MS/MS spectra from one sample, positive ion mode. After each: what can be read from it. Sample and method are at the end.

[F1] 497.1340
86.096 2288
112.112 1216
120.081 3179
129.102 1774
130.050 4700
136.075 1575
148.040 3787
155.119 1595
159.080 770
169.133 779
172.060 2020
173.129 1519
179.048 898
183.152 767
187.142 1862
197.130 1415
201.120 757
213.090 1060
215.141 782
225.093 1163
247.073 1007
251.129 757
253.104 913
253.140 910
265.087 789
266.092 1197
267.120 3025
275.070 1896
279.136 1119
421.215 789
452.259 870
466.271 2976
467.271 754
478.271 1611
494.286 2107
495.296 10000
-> Ion C20H25N4O9S+, likely [M+H]+ of C20H24N4O9S; structure open. Likely class: Carboxylic acids and derivatives. This scan alone may not settle the call. (p = 0.75). tR 3.2 min.
Peaks:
  m/z 86.096 C5H12N+
  m/z 112.112 C7H14N+
  m/z 120.081 C8H10N+
  m/z 129.102 C6H13N2O+
  m/z 130.050 C5H8NO3+
  m/z 136.075 C8H10NO+
  m/z 148.040 C8H6NO2+
  m/z 159.080 C11H11O+
  m/z 169.133 C9H17N2O+
  m/z 172.060 C7H10NO4+
  m/z 173.129 C8H17N2O2+
  m/z 197.130 C10H17N2O2+
  m/z 266.092 C15H12N3O2+

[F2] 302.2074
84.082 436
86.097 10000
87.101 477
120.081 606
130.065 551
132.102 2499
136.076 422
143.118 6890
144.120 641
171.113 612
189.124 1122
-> Tentative composition C14H28N3O4+. (p = 0.88). tR 3.2 min.
Peaks:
  m/z 86.097 C5H12N+
  m/z 120.081 C8H10N+
  m/z 130.065 C9H8N+
  m/z 132.102 C6H14NO2+
  m/z 136.076 C8H10NO+
  m/z 143.118 C7H15N2O+
  m/z 171.113 C8H15N2O2+
  m/z 189.124 C8H17N2O3+

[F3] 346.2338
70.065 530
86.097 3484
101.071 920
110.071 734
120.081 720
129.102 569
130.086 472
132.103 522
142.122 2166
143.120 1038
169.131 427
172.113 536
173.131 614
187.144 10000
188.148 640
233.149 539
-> Tentatively Thr-Leu-Ile, CCC(C)C(NC(=O)C(CC(C)C)NC(=O)C(N)C(C)O)C(=O)O or a related isomer (C16H31N3O5, [M+H]+). Likely class: Polypeptides. (p = 0.51). tR 3.2 min.
Ranked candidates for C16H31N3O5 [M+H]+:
  Thr-Ile-Leu, CCC(C)C(NC(=O)C(N)C(C)O)C(=O)NC(CC(C)C)C(=O)O (0.10)
  Thr-Ile-Ile, CCC(C)C(NC(=O)C(NC(=O)C(N)C(C)O)C(C)CC)C(=O)O (0.08)
  Thr-Leu-Ile, CCC(C)C(NC(=O)C(CC(C)C)NC(=O)C(N)C(C)O)C(=O)O (0.05)
  Thr-Leu-Leu, CC(C)CC(NC(=O)C(CC(C)C)NC(=O)C(N)C(C)O)C(=O)O (0.04)
  none of these (0.73)
Peaks:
  m/z 70.065 C4H8N+
  m/z 86.097 C5H12N+
  m/z 101.071 C4H9N2O+
  m/z 110.071 C5H8N3+
  m/z 120.081 C8H10N+
  m/z 129.102 C6H13N2O+
  m/z 130.086 C6H12NO2+
  m/z 132.103 C6H14NO2+
  m/z 142.122 C8H16NO+
  m/z 172.113 C12H14N+
  m/z 187.144 C9H19N2O2+
  m/z 233.149 C10H21N2O4+

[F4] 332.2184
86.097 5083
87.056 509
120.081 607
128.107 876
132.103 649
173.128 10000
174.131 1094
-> Tentatively Ser-Ile-Leu, CCC(C)C(NC(=O)C(N)CO)C(=O)NC(CC(C)C)C(=O)O or a related isomer (C15H29N3O5, [M+H]+). Likely class: Carboxylic acids and derivatives. (p = 0.51). tR 3.2 min.
Ranked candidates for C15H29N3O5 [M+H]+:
  Ser-Ile-Ile, CCC(C)C(NC(=O)C(NC(=O)C(N)CO)C(C)CC)C(=O)O (0.16)
  Ser-Ile-Leu, CCC(C)C(NC(=O)C(N)CO)C(=O)NC(CC(C)C)C(=O)O (0.10)
  Ser-Leu-Leu, CC(C)CC(NC(=O)C(CC(C)C)NC(=O)C(N)CO)C(=O)O (0.04)
  Ser-Leu-Ile, CCC(C)C(NC(=O)C(CC(C)C)NC(=O)C(N)CO)C(=O)O (0.04)
  none of these (0.66)
Peaks:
  m/z 86.097 C5H12N+
  m/z 87.056 C3H7N2O+
  m/z 120.081 C8H10N+
  m/z 128.107 C7H14NO+
  m/z 132.103 C6H14NO2+
  m/z 173.128 C8H17N2O2+

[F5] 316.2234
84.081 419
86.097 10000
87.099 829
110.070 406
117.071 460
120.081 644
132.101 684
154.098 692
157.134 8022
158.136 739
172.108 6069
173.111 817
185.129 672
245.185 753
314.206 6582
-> Ion C15H30N3O4+, likely [M+H]+ of C15H29N3O4; structure open. This scan alone may not settle the call. (p = 0.92). tR 3.3 min.
Peaks:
  m/z 84.081 C5H10N+
  m/z 86.097 C5H12N+
  m/z 110.070 C5H8N3+
  m/z 120.081 C8H10N+
  m/z 132.101 C6H14NO2+
  m/z 154.098 C7H12N3O+
  m/z 157.134 C8H17N2O+
  m/z 172.108 C7H14N3O2+
  m/z 185.129 C9H17N2O2+
  m/z 245.185 C12H25N2O3+ (loss of C3H5NO)

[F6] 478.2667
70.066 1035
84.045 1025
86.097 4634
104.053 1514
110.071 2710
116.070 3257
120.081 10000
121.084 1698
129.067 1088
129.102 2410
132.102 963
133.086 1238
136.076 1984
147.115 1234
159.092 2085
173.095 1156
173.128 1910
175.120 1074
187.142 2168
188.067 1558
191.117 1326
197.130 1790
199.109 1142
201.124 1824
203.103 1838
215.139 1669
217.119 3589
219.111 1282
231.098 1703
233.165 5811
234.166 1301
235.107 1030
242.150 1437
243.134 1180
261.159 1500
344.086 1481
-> Ion C23H36N5O6+, likely [M+H]+ of C23H35N5O6; structure open. This scan alone may not settle the call. (p = 0.85). tR 3.3 min.
Ranked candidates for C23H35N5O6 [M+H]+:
  CC(C)CC(NC(=O)C(CCC(N)=O)NC(=O)C(C)NC(=O)C(N)Cc1ccccc1)C(=O)O (in silico) (0.11)
  none of these (0.89)
Peaks:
  m/z 84.045 C4H6NO+
  m/z 86.097 C5H12N+
  m/z 110.071 C5H8N3+
  m/z 116.070 C5H10NO2+
  m/z 120.081 C8H10N+
  m/z 129.102 C6H13N2O+
  m/z 132.102 C6H14NO2+
  m/z 136.076 C8H10NO+
  m/z 147.115 C11H15+
  m/z 159.092 C10H11N2+
  m/z 173.095 C12H13O+
  m/z 173.128 C8H17N2O2+
  m/z 188.067 C6H10N3O4+
  m/z 191.117 C11H15N2O+
  m/z 199.109 C9H15N2O3+
  m/z 201.124 C9H17N2O3+
  m/z 203.103 C8H15N2O4+
  m/z 215.139 C10H19N2O3+
  m/z 217.119 C9H17N2O4+
  m/z 231.098 C9H15N2O5+
  m/z 233.165 C14H21N2O+
  m/z 235.107 C12H15N2O3+
  m/z 242.150 C11H20N3O3+
  m/z 243.134 C11H19N2O4+
  m/z 261.159 C15H21N2O2+

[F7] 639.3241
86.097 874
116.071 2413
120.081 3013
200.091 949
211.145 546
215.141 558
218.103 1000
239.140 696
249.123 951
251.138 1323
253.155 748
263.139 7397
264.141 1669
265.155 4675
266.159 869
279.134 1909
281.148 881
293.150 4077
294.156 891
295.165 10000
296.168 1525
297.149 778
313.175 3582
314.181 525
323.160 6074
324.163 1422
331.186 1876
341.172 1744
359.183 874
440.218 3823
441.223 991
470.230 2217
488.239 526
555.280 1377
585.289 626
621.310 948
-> Tentative composition C30H47N4O11+. (p = 0.64). tR 3.4 min.
Ranked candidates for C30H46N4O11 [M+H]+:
  CC(C)CC(NC(=O)C(NCC(=O)C(O)C(O)C(O)CO)C(C)O)C(=O)NC(Cc1ccccc1)C(=O)N1CCCC1C(=O)O (in silico) (0.14)
  none of these (0.86)
Peaks:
  m/z 86.097 C5H12N+
  m/z 116.071 C5H10NO2+
  m/z 120.081 C8H10N+
  m/z 200.091 C9H14NO4+
  m/z 211.145 C11H19N2O2+
  m/z 218.103 C9H16NO5+
  m/z 239.140 C12H19N2O3+
  m/z 249.123 C13H17N2O3+
  m/z 251.138 C13H19N2O3+
  m/z 253.155 C13H21N2O3+
  m/z 263.139 C14H19N2O3+
  m/z 265.155 C14H21N2O3+
  m/z 279.134 C14H19N2O4+
  m/z 281.148 C14H21N2O4+
  m/z 293.150 C15H21N2O4+
  m/z 295.165 C15H23N2O4+
  m/z 297.149 C19H21O3+
  m/z 313.175 C15H25N2O5+
  m/z 323.160 C16H23N2O5+
  m/z 331.186 C15H27N2O6+
  m/z 488.239 C25H34N3O7+
  m/z 585.289 C30H41N4O8+ (loss of 3 H2O)
  m/z 621.310 C30H45N4O10+ (loss of H2O)

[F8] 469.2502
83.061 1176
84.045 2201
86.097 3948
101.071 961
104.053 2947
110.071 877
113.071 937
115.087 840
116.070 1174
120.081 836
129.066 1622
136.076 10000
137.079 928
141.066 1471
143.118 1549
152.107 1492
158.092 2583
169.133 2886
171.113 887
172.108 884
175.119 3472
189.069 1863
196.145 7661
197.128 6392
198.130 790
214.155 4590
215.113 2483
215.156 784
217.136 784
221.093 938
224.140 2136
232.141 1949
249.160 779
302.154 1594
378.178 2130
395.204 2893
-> Small ions: 120.081 C8H10N+, 116.070 C5H10NO2+, 115.087 C5H11N2O+, 113.071 C5H9N2O+, 101.071 C4H9N2O+, 86.097 C5H12N+, 84.045 C4H6NO+, 83.061 C4H7N2+. Commonly read as 86.097 (leucine or isoleucine immonium), 84.045 (glutamate or glutamine fragment), though other structures fit. No confident formula. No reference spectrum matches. tR 3.4 min.

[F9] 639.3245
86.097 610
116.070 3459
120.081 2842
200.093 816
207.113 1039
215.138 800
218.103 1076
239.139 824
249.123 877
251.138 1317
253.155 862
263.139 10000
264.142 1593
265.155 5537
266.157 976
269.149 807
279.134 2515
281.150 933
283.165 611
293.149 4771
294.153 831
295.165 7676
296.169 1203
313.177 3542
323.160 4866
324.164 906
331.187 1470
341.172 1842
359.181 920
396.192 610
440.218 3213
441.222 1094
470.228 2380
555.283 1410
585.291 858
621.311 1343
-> Tentative composition C30H47N4O11+. (p = 0.64). tR 3.4 min.
Ranked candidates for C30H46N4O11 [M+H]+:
  CC(C)CC(NC(=O)C(NCC(=O)C(O)C(O)C(O)CO)C(C)O)C(=O)NC(Cc1ccccc1)C(=O)N1CCCC1C(=O)O (in silico) (0.14)
  none of these (0.86)
Peaks:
  m/z 86.097 C5H12N+
  m/z 116.070 C5H10NO2+
  m/z 120.081 C8H10N+
  m/z 200.093 C9H14NO4+
  m/z 207.113 C11H15N2O2+
  m/z 215.138 C10H19N2O3+
  m/z 218.103 C9H16NO5+
  m/z 239.139 C12H19N2O3+
  m/z 249.123 C13H17N2O3+
  m/z 251.138 C13H19N2O3+
  m/z 253.155 C13H21N2O3+
  m/z 263.139 C14H19N2O3+
  m/z 265.155 C14H21N2O3+
  m/z 269.149 C13H21N2O4+
  m/z 279.134 C14H19N2O4+
  m/z 281.150 C14H21N2O4+
  m/z 283.165 C14H23N2O4+
  m/z 293.149 C15H21N2O4+
  m/z 295.165 C15H23N2O4+
  m/z 313.177 C15H25N2O5+
  m/z 323.160 C16H23N2O5+
  m/z 331.187 C15H27N2O6+
  m/z 359.181 C16H27N2O7+
  m/z 440.218 C26H32O6+•
  m/z 585.291 C30H41N4O8+ (loss of 3 H2O)
  m/z 621.311 C30H45N4O10+ (loss of H2O)

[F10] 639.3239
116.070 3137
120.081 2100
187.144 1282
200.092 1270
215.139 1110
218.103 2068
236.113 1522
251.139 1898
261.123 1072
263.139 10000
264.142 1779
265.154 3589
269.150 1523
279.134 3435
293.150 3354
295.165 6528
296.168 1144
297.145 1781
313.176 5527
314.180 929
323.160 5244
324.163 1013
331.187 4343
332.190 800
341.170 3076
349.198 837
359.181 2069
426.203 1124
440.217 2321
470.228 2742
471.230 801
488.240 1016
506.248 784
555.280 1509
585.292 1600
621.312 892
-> Tentative composition C30H47N4O11+. (p = 0.64). tR 3.5 min.
Ranked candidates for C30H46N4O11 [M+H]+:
  CC(C)CC(NC(=O)C(NCC(=O)C(O)C(O)C(O)CO)C(C)O)C(=O)NC(Cc1ccccc1)C(=O)N1CCCC1C(=O)O (in silico) (0.14)
  none of these (0.86)
Peaks:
  m/z 116.070 C5H10NO2+
  m/z 120.081 C8H10N+
  m/z 187.144 C9H19N2O2+
  m/z 200.092 C9H14NO4+
  m/z 215.139 C10H19N2O3+
  m/z 218.103 C9H16NO5+
  m/z 236.113 C9H18NO6+
  m/z 251.139 C13H19N2O3+
  m/z 261.123 C14H17N2O3+
  m/z 263.139 C14H19N2O3+
  m/z 265.154 C14H21N2O3+
  m/z 269.150 C13H21N2O4+
  m/z 279.134 C14H19N2O4+
  m/z 293.150 C15H21N2O4+
  m/z 295.165 C15H23N2O4+
  m/z 297.145 C14H21N2O5+
  m/z 313.176 C15H25N2O5+
  m/z 323.160 C16H23N2O5+
  m/z 331.187 C15H27N2O6+
  m/z 341.170 C16H25N2O6+
  m/z 359.181 C16H27N2O7+
  m/z 426.203 C25H30O6+•
  m/z 488.240 C25H34N3O7+
  m/z 506.248 C25H36N3O8+
  m/z 585.292 C30H41N4O8+ (loss of 3 H2O)
  m/z 621.312 C30H45N4O10+ (loss of H2O)

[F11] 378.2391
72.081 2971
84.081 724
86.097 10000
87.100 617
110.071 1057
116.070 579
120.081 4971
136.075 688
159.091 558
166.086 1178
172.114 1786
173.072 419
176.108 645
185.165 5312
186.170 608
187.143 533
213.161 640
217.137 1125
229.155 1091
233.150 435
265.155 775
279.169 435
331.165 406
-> Tentatively Val-Ile-Phe, CCC(C)C(NC(=O)C(N)C(C)C)C(=O)NC(Cc1ccccc1)C(=O)O or a related isomer (C20H31N3O4, [M+H]+). Likely class: Polypeptides. (p = 0.52). tR 3.5 min.
Ranked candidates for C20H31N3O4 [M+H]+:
  Val-Leu-Phe, CC(C)CC(NC(=O)C(N)C(C)C)C(=O)NC(Cc1ccccc1)C(=O)O (0.19)
  Val-Ile-Phe, CCC(C)C(NC(=O)C(N)C(C)C)C(=O)NC(Cc1ccccc1)C(=O)O (0.08)
  none of these (0.73)
Peaks:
  m/z 72.081 C4H10N+
  m/z 84.081 C5H10N+
  m/z 86.097 C5H12N+
  m/z 110.071 C5H8N3+
  m/z 116.070 C5H10NO2+
  m/z 120.081 C8H10N+
  m/z 136.075 C8H10NO+
  m/z 159.091 C10H11N2+
  m/z 166.086 C9H12NO2+
  m/z 173.072 C10H9N2O+
  m/z 176.108 C11H14NO+
  m/z 185.165 C10H21N2O+
  m/z 187.143 C9H19N2O2+
  m/z 213.161 C11H21N2O2+
  m/z 229.155 C11H21N2O3+
  m/z 233.150 C10H21N2O4+
  m/z 265.155 C14H21N2O3+
  m/z 279.169 C15H23N2O3+ (loss of C5H9NO)

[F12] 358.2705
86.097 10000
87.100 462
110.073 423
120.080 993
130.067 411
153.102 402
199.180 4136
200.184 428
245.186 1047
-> Ion C18H36N3O4+, likely [M+H]+ of C18H35N3O4; structure open. (p = 0.94). tR 3.5 min.
Ranked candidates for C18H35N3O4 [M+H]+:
  Leu-leu-leu, CC(C)CC(N)C(=O)NC(CC(C)C)C(=O)NC(CC(C)C)C(=O)O (0.15)
  Ile-Ile-Ile, CCC(C)C(N)C(=O)NC(C(=O)NC(C(=O)O)C(C)CC)C(C)CC (0.04)
  none of these (0.81)
Peaks:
  m/z 86.097 C5H12N+
  m/z 120.080 C8H10N+
  m/z 153.102 C8H13N2O+
  m/z 199.180 C11H23N2O+
  m/z 245.186 C12H25N2O3+

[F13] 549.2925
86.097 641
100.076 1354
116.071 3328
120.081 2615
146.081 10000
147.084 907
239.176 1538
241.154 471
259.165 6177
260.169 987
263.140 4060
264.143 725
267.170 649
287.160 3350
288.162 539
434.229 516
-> Tentative composition C27H41N4O8+. (p = 0.63). tR 3.6 min.
Peaks:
  m/z 86.097 C5H12N+
  m/z 100.076 C5H10NO+
  m/z 116.071 C5H10NO2+
  m/z 120.081 C8H10N+
  m/z 146.081 C6H12NO3+
  m/z 239.176 C13H23N2O2+
  m/z 241.154 C12H21N2O3+
  m/z 259.165 C12H23N2O4+
  m/z 263.140 C14H19N2O3+
  m/z 267.170 C14H23N2O3+
  m/z 287.160 C13H23N2O5+
  m/z 434.229 C22H32N3O6+

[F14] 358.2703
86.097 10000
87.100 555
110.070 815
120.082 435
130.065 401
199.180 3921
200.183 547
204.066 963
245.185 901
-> Ion C18H36N3O4+, likely [M+H]+ of C18H35N3O4; structure open. (p = 0.93). tR 3.7 min.
Ranked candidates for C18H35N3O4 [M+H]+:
  Leu-leu-leu, CC(C)CC(N)C(=O)NC(CC(C)C)C(=O)NC(CC(C)C)C(=O)O (0.15)
  Ile-Ile-Ile, CCC(C)C(N)C(=O)NC(C(=O)NC(C(=O)O)C(C)CC)C(C)CC (0.04)
  none of these (0.81)
Peaks:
  m/z 86.097 C5H12N+
  m/z 120.082 C8H10N+
  m/z 130.065 C9H8N+
  m/z 199.180 C11H23N2O+
  m/z 245.185 C12H25N2O3+

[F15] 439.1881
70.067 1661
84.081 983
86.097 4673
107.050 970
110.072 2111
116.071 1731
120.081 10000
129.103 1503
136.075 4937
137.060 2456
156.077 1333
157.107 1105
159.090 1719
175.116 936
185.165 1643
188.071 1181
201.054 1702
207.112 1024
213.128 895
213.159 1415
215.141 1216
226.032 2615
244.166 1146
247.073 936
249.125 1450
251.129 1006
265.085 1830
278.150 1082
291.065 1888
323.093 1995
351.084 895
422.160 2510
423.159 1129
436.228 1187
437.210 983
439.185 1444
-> Tentative composition C24H27N2O6+. This scan alone may not settle the call. (p = 0.55). tR 3.7 min.
Peaks:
  m/z 84.081 C5H10N+
  m/z 86.097 C5H12N+
  m/z 107.050 C7H7O+
  m/z 116.071 C5H10NO2+
  m/z 120.081 C8H10N+
  m/z 129.103 C6H13N2O+
  m/z 136.075 C8H10NO+
  m/z 137.060 C8H9O2+
  m/z 159.090 C10H11N2+
  m/z 188.071 C11H10NO2+
  m/z 201.054 C12H9O3+
  m/z 207.112 C11H15N2O2+
  m/z 213.128 C15H17O+
  m/z 249.125 C13H17N2O3+
  m/z 251.129 C14H19O4+
  m/z 265.085 C17H13O3+
  m/z 278.150 C16H22O4+•
  m/z 291.065 C18H11O4+
  m/z 351.084 C20H15O6+ (loss of C4H12N2)
  m/z 422.160 C24H24NO6+ (loss of NH3)
  m/z 439.185 C24H27N2O6+ (precursor)

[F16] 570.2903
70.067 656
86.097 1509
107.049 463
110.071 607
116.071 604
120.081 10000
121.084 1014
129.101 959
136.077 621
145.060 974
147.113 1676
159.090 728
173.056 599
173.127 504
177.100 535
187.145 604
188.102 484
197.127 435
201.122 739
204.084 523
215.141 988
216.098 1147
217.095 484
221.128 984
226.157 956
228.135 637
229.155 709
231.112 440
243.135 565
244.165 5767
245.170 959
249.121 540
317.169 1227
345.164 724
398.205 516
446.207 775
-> Small ions: 145.060 C5H9N2O3+, 120.081 C8H10N+, 116.071 C5H10NO2+, 86.097 C5H12N+. Commonly read as 120.081 (phenylalanine immonium), 86.097 (leucine or isoleucine immonium), though other structures fit. No confident formula. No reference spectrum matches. tR 3.7 min.

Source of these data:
Sample origin: Mus musculus
Instrument: maXis
Preparation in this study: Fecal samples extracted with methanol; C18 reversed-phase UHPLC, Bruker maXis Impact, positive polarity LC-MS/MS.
Extract: methanol
Material: feces
Method: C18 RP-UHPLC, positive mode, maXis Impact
Dataset: SEED Mouse Fecal
